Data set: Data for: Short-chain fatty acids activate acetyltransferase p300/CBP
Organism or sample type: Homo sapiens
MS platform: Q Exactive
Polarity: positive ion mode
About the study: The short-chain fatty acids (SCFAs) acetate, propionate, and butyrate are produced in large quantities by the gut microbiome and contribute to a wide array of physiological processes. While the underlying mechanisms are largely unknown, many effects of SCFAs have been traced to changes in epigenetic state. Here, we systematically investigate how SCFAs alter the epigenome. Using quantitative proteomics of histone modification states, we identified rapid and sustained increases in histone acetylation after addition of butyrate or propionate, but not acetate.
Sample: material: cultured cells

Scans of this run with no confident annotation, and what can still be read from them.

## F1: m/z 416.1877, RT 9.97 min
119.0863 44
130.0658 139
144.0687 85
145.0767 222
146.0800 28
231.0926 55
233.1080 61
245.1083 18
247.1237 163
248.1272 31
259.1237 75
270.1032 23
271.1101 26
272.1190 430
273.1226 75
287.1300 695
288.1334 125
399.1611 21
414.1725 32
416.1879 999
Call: By mass alone: 145.0767 C9H9N2+, 130.0658 C9H8N+, 119.0863 C9H11+. Commonly read as 130.0658 (indole methylene), though other structures fit.

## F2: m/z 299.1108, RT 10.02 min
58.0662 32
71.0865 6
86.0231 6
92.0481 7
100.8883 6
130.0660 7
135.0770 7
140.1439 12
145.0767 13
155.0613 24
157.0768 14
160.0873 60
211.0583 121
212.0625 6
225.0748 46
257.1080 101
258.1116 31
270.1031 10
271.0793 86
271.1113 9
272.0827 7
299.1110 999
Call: Precursor loses C2H4 to 271.0793. [M+Na]+ of C12H20O7, probably Triethyl citrate, CCOC(=O)CC(O)(CC(=O)OCC)C(=O)OCC.

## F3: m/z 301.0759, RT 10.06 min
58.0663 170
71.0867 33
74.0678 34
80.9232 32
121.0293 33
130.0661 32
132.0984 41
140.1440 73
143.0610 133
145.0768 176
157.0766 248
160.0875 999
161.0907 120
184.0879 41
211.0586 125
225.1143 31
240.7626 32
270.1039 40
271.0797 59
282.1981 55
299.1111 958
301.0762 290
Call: Tentative composition C18H15NaOP+. Another ion of the same compound would help confirm this.

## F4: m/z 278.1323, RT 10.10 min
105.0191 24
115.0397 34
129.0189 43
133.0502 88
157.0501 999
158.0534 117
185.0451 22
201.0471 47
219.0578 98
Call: [M+H]+ of C12H20O7, probably Triethyl citrate, CCOC(=O)CC(O)(CC(=O)OCC)C(=O)OCC. Class: Carboxylic acids and derivatives. What was isolated is the M+1 isotope of that ion. Confidence 0.85.

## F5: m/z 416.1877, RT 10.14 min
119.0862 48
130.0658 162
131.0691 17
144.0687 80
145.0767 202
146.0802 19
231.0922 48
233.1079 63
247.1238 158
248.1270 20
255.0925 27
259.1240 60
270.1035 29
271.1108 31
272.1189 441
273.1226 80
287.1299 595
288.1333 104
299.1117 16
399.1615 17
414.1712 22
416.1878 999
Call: By mass alone: 145.0767 C9H9N2+, 130.0658 C9H8N+, 119.0862 C9H11+. Commonly read as 130.0658 (indole methylene), though other structures fit.

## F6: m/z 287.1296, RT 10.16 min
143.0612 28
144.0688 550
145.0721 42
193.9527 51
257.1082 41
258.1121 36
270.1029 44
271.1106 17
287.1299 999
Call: Tentative composition C18H15N4+. Confidence 0.64.

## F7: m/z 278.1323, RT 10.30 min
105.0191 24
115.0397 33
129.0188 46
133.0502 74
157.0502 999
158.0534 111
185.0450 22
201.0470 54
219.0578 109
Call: [M+H]+ of C12H20O7, probably Triethyl citrate, CCOC(=O)CC(O)(CC(=O)OCC)C(=O)OCC. Class: Carboxylic acids and derivatives. What was isolated is the M+1 isotope of that ion. Confidence 0.86.

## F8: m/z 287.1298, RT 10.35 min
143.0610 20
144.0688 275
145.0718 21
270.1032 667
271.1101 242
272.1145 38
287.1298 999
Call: Precursor loses NH3 to 270.1032. Tentative composition C18H15N4+. Confidence 0.67.
Ranked candidates for C18H14N4 [M+H]+: Nc1ccc(-c2ccc(N)c3cccnc23)c2ncccc12 (in silico): 0.11; none of these: 0.89

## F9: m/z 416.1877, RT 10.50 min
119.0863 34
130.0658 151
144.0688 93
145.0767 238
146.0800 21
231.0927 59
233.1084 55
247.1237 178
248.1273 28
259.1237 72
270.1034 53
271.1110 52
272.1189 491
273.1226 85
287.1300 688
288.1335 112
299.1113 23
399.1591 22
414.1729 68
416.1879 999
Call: By mass alone: 145.0767 C9H9N2+, 130.0658 C9H8N+. Commonly read as 130.0658 (indole methylene), though other structures fit. Candidate ion formulas, none certain: C27H22N5+ 0.10.

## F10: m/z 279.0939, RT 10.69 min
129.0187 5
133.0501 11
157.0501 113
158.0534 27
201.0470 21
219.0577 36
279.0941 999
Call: Precursor loses C6H6 to 201.0470. Tentative composition C18H16OP+.

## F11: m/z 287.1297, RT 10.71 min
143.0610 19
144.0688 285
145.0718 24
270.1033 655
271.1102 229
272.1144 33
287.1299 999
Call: Precursor loses NH3 to 270.1033. Tentative composition C18H15N4+. Confidence 0.67.
Ranked candidates for C18H14N4 [M+H]+: Nc1ccc(-c2ccc(N)c3cccnc23)c2ncccc12 (in silico): 0.11; none of these: 0.89

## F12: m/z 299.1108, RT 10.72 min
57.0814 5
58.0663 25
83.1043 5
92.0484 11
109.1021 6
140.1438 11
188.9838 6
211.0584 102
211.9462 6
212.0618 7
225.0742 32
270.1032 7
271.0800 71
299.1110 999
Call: Precursor loses C2H4 to 271.0800. [M+Na]+ of C12H20O7, probably Triethyl citrate, CCOC(=O)CC(O)(CC(=O)OCC)C(=O)OCC. Class: Carboxylic acids and derivatives. Confidence 0.89.
Ranked candidates for C12H20O7 [M+Na]+: Triethyl citrate, CCOC(=O)CC(O)(CC(=O)OCC)C(=O)OCC: 0.89; none of these: 0.11

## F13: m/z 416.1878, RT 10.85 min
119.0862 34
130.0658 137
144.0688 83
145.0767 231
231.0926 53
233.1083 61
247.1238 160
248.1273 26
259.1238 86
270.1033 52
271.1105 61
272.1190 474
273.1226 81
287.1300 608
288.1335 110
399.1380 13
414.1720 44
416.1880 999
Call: By mass alone: 145.0767 C9H9N2+, 130.0658 C9H8N+, 119.0862 C9H11+. Commonly read as 130.0658 (indole methylene), though other structures fit.

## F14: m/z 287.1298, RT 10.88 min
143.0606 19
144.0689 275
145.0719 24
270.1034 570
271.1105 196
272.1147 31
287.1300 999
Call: Precursor loses NH3 to 270.1034. Tentative composition C18H15N4+. Confidence 0.67.
Ranked candidates for C18H14N4 [M+H]+: Nc1ccc(-c2ccc(N)c3cccnc23)c2ncccc12 (in silico): 0.11; none of these: 0.89

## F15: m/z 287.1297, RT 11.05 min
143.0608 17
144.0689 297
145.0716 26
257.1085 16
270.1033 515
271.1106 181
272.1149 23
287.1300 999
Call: Precursor loses NH3 to 270.1033. Tentative composition C18H15N4+. Confidence 0.67.
